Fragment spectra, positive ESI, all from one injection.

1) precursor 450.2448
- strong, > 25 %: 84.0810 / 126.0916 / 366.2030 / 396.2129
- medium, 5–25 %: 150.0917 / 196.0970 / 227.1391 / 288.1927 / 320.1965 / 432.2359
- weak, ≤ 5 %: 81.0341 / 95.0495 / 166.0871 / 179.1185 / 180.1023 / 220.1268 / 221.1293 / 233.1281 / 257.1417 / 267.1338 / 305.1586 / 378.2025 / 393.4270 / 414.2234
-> Ranked ion formulas (unconfirmed): C19H36N3O9+ (score 0.38, explains 97%). Precursor loses H2O to 432.2359, 3 H2O to 396.2129. Small ions: 150.0917 C9H12NO+, 126.0916 C7H12NO+, 84.0810 C5H10N+. Possible markers: 84.0810 (lysine or pipecolate immonium). Observed at 35 s.

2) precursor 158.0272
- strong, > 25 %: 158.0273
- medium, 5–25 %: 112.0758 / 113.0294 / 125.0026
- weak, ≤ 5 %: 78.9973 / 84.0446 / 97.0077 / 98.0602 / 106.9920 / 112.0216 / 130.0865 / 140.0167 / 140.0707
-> Tentative composition C6H8NO2S+. Observed at 36 s.

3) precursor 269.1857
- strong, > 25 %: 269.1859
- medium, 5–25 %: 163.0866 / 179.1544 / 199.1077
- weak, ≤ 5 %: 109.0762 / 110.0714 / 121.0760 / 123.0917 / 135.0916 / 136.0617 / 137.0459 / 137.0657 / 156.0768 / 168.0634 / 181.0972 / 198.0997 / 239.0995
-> Ranked ion formulas (unconfirmed): C14H25N2O3+ (score 0.21, explains 59%). Small ions: 135.0916 C8H11N2+, 123.0917 C7H11N2+, 121.0760 C7H9N2+, 109.0762 C6H9N2+. Observed at 35 s.

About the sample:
Organism or sample type: Amycolatopsis
Mass spectrometer: Q-Exactive
Study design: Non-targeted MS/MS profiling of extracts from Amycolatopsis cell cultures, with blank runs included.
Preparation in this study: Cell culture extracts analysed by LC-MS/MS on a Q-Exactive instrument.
Material: cell culture extract
Method: Q-Exactive LC-MS/MS
Data set: Amycolatopsis Extracts
Tags: Amycolatopsis, LC-MS/MS, extracts
Repository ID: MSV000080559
